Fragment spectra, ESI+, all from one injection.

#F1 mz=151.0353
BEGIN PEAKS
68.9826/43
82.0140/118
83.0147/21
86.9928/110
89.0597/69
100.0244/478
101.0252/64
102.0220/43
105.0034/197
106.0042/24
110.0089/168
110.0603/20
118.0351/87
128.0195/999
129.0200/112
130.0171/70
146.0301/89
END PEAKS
Reads as magnesium adduct ion (MgC5H7N2O2+). (p = 0.79). Elutes at 288 s.

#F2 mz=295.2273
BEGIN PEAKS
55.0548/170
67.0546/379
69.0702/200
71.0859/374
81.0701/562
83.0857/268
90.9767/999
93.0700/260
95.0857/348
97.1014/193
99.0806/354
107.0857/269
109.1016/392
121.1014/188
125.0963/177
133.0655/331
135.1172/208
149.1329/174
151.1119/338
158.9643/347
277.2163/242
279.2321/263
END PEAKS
C18H31O3+; most likely C18H30O3 as [M+H]+. No structure assigned. (p = 0.83). Elutes at 283 s.
Assigned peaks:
- 55.0548: C4H7+
- 67.0546: C5H7+
- 69.0702: C5H9+
- 71.0859: C5H11+
- 81.0701: C6H9+
- 83.0857: C6H11+
- 93.0700: C7H9+
- 95.0857: C7H11+
- 97.1014: C7H13+
- 99.0806: C6H11O+
- 107.0857: C8H11+
- 109.1016: C8H13+
- 121.1014: C9H13+
- 125.0963: C8H13O+
- 133.0655: C9H9O+
- 135.1172: C10H15+
- 149.1329: C11H17+
- 151.1119: C10H15O+
- 277.2163: C18H29O2+ (loss of H2O)

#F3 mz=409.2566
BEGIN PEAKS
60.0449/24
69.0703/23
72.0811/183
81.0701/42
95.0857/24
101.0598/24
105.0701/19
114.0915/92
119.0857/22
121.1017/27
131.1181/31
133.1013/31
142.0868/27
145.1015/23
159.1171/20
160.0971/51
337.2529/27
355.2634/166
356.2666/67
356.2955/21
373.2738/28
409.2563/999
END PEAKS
Best ion formula, uncertain: C21H38NaO6+. This ion alone may not settle the call. Elutes at 265 s.

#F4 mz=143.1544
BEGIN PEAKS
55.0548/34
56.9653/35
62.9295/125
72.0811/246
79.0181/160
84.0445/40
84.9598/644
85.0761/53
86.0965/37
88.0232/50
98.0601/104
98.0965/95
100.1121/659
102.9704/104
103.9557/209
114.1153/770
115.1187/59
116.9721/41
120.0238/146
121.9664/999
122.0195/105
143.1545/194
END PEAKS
C8H19N2+; most likely C8H18N2 as [M+H]+. No structure assigned. Much of the strong signal is not assigned to this ion. Elutes at 266 s.

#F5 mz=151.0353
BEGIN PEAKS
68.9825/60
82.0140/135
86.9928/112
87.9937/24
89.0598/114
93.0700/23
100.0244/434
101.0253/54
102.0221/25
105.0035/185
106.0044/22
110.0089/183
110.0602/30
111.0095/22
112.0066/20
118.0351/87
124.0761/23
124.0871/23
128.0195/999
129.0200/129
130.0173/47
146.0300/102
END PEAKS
Reads as magnesium adduct ion (MgC5H7N2O2+). (p = 0.79). Elutes at 303 s.

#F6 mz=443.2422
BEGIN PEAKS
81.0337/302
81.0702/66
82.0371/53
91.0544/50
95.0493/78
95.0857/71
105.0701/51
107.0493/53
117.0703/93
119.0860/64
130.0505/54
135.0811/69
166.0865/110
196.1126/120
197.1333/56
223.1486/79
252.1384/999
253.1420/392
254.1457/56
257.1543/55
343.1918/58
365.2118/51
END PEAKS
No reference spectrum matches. No formula scored well. Fragments with one fitting formula: 166.0865 C9H12NO2+, 135.0811 C9H11O+, 130.0505 C5H8NO3+, 119.0860 C9H11+, 117.0703 C9H9+, 107.0493 C7H7O+, 105.0701 C8H9+, 95.0857 C7H11+, 95.0493 C6H7O+, 91.0544 C7H7+, 81.0702 C6H9+, 81.0337 C5H5O+. Elutes at 243 s.

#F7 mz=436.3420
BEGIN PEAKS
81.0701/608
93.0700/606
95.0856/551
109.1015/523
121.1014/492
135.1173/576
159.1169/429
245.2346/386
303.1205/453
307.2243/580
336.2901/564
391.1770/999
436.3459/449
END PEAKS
C26H46NO4+; most likely C26H45NO4 as [M+H]+. No structure assigned. (p = 0.70). Elutes at 285 s.
Assigned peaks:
- 81.0701: C6H9+
- 93.0700: C7H9+
- 95.0856: C7H11+
- 109.1015: C8H13+
- 121.1014: C9H13+
- 135.1173: C10H15+
- 159.1169: C12H15+
- 336.2901: C21H38NO2+
- 436.3459: precursor
Structure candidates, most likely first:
- 0.25 CCCCCCCCCCCCCC#CC(=O)C1COC(C)(C)N1C(=O)OC(C)(C)C as [M+H]+
- 0.04 Maxacalcitol, C=C1C(=CC=C2CCCC3(C)C2CCC3C(C)OCCC(C)(C)O)CC(O)CC1O as [M+NH4]+
- 0.71 other

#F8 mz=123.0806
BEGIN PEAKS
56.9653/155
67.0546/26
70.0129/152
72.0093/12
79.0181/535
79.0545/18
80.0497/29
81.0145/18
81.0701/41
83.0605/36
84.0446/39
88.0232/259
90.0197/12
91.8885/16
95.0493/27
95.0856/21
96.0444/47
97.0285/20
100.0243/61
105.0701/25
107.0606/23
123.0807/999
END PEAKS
C8H11O+; most likely C8H10O as [M+H]+. No structure assigned. Elutes at 243 s.

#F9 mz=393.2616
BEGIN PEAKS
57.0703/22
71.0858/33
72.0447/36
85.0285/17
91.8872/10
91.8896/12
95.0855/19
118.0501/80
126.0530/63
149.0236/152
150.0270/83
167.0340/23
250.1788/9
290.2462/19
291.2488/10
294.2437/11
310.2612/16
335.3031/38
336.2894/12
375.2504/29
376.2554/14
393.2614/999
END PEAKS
Best ion formula, uncertain: C21H38NaO5+. This ion alone may not settle the call. Elutes at 289 s.

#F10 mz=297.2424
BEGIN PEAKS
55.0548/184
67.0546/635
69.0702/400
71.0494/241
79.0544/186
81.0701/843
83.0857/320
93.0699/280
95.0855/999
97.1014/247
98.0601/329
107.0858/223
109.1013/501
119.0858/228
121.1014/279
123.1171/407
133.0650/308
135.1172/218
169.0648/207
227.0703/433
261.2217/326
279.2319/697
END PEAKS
Tentatively the lipid FA 18:1;O2 (C18H34O4, [M+H-H2O]+). (p = 0.54). Elutes at 278 s.
Assigned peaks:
- 55.0548: C4H7+
- 67.0546: C5H7+
- 69.0702: C5H9+
- 71.0494: C4H7O+
- 79.0544: C6H7+
- 81.0701: C6H9+
- 83.0857: C6H11+
- 93.0699: C7H9+
- 95.0855: C7H11+
- 97.1014: C7H13+
- 107.0858: C8H11+
- 109.1013: C8H13+
- 119.0858: C9H11+
- 121.1014: C9H13+
- 123.1171: C9H15+
- 133.0650: C9H9O+
- 135.1172: C10H15+
- 261.2217: C18H29O+ (loss of 2 H2O)
- 279.2319: C18H31O2+ (loss of H2O)

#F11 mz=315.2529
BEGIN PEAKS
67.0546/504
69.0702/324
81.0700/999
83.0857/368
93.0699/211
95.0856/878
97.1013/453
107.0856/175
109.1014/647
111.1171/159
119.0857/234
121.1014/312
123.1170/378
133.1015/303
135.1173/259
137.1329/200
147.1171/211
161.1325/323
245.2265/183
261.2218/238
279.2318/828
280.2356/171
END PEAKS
Tentatively the lipid FA 18:1;O2 (C18H34O4, [M+H]+). (p = 0.53). Elutes at 280 s.
Assigned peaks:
- 67.0546: C5H7+
- 69.0702: C5H9+
- 81.0700: C6H9+
- 83.0857: C6H11+
- 93.0699: C7H9+
- 95.0856: C7H11+
- 97.1013: C7H13+
- 107.0856: C8H11+
- 109.1014: C8H13+
- 111.1171: C8H15+
- 119.0857: C9H11+
- 121.1014: C9H13+
- 123.1170: C9H15+
- 133.1015: C10H13+
- 135.1173: C10H15+
- 137.1329: C10H17+
- 147.1171: C11H15+
- 161.1325: C12H17+
- 261.2218: C18H29O+ (loss of 3 H2O)
- 279.2318: C18H31O2+ (loss of 2 H2O)

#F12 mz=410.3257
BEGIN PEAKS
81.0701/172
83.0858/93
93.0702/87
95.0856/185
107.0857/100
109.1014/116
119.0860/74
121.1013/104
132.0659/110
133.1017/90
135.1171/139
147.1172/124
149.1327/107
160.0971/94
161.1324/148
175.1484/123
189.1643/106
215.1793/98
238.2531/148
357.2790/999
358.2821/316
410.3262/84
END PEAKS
C24H44NO4+; most likely C24H40O4 as [M+NH4]+. No structure assigned. (p = 0.95). Elutes at 292 s.
Assigned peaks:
- 81.0701: C6H9+
- 83.0858: C6H11+
- 93.0702: C7H9+
- 95.0856: C7H11+
- 107.0857: C8H11+
- 109.1014: C8H13+
- 119.0860: C9H11+
- 121.1013: C9H13+
- 133.1017: C10H13+
- 135.1171: C10H15+
- 147.1172: C11H15+
- 149.1327: C11H17+
- 160.0971: C7H14NO3+
- 161.1324: C12H17+
- 175.1484: C13H19+
- 189.1643: C14H21+
- 215.1793: C16H23+
- 238.2531: C16H32N+
- 357.2790: C24H37O2+ (loss of 2 H2O + NH3)
- 410.3262: precursor
Structure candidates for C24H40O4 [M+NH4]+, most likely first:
- 0.26 Deoxycholic acid, CC(CCC(=O)O)C1CCC2C3CCC4CC(O)CCC4(C)C3CC(O)C12C
- 0.09 Hyodeoxycholic acid, CC(CCC(=O)O)C1CCC2C3CC(O)C4CC(O)CCC4(C)C3CCC12C
- 0.05 CC(CCC(=O)O)C1CCC2C3CCC4CC(O)CCC4(C)C3C(O)CC12C
- 0.04 Avideoxycholic acid, CC(CCC(=O)O)C1C(O)CC2C3CCC4CC(O)CCC4(C)C3CCC21C
- 0.03 1beta,3alpha-Dihydroxy-5beta-cholan-24-oic Acid, CC(CCC(=O)O)C1CCC2C3CCC4CC(O)CC(O)C4(C)C3CCC12C
- 0.53 other

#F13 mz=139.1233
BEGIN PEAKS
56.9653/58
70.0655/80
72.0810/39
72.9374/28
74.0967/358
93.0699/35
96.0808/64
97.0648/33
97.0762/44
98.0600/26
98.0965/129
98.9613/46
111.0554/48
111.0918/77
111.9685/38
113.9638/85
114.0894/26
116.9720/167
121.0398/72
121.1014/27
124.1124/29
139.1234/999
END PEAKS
Best ion formula, uncertain: C8H15N2+. A better scan would help confirm this. (p = 0.72). Elutes at 307 s.
Assigned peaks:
- 70.0655: C4H8N+ (loss of C4H7N)
- 72.0810: C4H10N+ (loss of C4H5N)
- 74.0967: C4H12N+ (loss of C4H3N)
- 93.0699: C7H9+ (loss of CH6N2)
- 96.0808: C6H10N+ (loss of C2H5N)
- 97.0762: C5H9N2+ (loss of C3H6)
- 98.0965: C6H12N+ (loss of C2H3N)
- 111.0918: C6H11N2+ (loss of C2H4)
- 139.1234: precursor

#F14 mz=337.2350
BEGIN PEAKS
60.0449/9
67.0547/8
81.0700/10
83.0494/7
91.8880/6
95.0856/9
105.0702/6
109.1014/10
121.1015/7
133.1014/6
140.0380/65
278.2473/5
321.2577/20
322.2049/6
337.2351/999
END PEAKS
Composition C18H34NaO4+; not identified further. This ion alone may not settle the call. Elutes at 277 s.

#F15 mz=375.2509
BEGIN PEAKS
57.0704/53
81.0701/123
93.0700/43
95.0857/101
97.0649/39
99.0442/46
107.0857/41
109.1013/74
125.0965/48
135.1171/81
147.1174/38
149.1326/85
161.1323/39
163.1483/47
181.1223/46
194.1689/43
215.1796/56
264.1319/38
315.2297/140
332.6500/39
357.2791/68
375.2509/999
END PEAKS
Best ion formula, uncertain: C21H36NaO4+. (p = 0.55). Elutes at 289 s.
Assigned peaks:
- 57.0704: C4H9+
- 81.0701: C6H9+
- 93.0700: C7H9+
- 95.0857: C7H11+
- 97.0649: C6H9O+
- 99.0442: C5H7O2+
- 107.0857: C8H11+
- 109.1013: C8H13+
- 125.0965: C8H13O+
- 135.1171: C10H15+
- 147.1174: C11H15+
- 149.1326: C11H17+
- 161.1323: C12H17+
- 163.1483: C12H19+
- 181.1223: C11H17O2+
- 215.1796: C16H23+
- 315.2297: C19H32NaO2+ (loss of C2H4O2)
- 375.2509: precursor

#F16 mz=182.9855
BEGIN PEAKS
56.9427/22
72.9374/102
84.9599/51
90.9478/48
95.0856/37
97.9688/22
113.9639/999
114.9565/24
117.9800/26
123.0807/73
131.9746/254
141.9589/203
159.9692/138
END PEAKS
Likely inorganic or metal-containing ion. (p = 0.80). Elutes at 264 s.

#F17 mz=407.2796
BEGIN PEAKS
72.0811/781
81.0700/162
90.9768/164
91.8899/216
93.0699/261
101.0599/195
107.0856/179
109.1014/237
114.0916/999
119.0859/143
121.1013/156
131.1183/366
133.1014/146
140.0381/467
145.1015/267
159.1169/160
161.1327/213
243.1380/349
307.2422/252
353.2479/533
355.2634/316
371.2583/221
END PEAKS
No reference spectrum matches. No formula scored well. Precursor loses 2 H2O to 371.2583, 3 H2O to 353.2479. Fragments with one fitting formula: 161.1327 C12H17+, 159.1169 C12H15+, 145.1015 C11H13+, 133.1014 C10H13+, 131.1183 C6H15N2O+, 121.1013 C9H13+, 119.0859 C9H11+, 114.0916 C6H12NO+, 109.1014 C8H13+, 107.0856 C8H11+, 101.0599 C5H9O2+, 93.0699 C7H9+, 81.0700 C6H9+, 72.0811 C4H10N+. Elutes at 252 s.

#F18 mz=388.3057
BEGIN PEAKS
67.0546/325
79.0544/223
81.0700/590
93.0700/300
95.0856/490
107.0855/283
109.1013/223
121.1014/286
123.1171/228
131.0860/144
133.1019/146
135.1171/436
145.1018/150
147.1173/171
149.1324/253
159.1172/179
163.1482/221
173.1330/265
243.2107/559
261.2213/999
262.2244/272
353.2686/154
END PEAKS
C21H42NO5+; most likely C21H38O5 as [M+NH4]+. No structure assigned. (p = 0.95). Elutes at 305 s.
Assigned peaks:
- 67.0546: C5H7+
- 79.0544: C6H7+
- 81.0700: C6H9+
- 93.0700: C7H9+
- 95.0856: C7H11+
- 107.0855: C8H11+
- 109.1013: C8H13+
- 121.1014: C9H13+
- 123.1171: C9H15+
- 131.0860: C10H11+
- 133.1019: C10H13+
- 135.1171: C10H15+
- 145.1018: C11H13+
- 147.1173: C11H15+
- 149.1324: C11H17+
- 159.1172: C12H15+
- 163.1482: C12H19+
- 173.1330: C13H17+
- 243.2107: C18H27+
- 261.2213: C18H29O+
- 353.2686: C21H37O4+ (loss of H2O + NH3)

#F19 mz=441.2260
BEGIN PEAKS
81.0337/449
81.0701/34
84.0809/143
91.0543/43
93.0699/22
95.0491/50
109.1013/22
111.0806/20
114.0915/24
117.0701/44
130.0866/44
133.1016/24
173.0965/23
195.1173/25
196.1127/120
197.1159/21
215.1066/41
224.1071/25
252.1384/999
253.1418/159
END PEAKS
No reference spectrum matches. No formula scored well. Fragments with one fitting formula: 84.0809 C5H10N+, 81.0337 C5H5O+. Elutes at 245 s.

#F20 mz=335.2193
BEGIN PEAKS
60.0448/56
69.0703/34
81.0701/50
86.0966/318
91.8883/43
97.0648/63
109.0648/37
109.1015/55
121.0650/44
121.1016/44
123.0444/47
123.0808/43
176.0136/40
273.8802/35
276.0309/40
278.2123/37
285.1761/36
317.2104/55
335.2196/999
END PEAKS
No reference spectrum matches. No formula scored well. Fragments with one fitting formula: 123.0808 C8H11O+, 123.0444 C7H7O2+, 121.1016 C9H13+, 121.0650 C8H9O+, 109.1015 C8H13+, 109.0648 C7H9O+, 97.0648 C6H9O+, 86.0966 C5H12N+, 81.0701 C6H9+, 69.0703 C5H9+, 60.0448 C2H6NO+. Often a marker: 86.0966 (leucine or isoleucine immonium); isomers are possible. Elutes at 283 s.

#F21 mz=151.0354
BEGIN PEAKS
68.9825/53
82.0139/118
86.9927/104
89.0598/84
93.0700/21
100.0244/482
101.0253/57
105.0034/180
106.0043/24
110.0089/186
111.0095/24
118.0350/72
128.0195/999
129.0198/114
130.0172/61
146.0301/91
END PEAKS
Reads as magnesium adduct ion (MgC5H7N2O2+). (p = 0.79). Elutes at 266 s.

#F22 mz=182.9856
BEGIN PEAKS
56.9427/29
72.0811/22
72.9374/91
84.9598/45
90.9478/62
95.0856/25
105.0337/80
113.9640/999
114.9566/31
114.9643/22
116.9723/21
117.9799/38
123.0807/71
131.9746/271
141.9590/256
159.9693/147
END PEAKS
Likely inorganic or metal-containing ion. (p = 0.80). Elutes at 290 s.
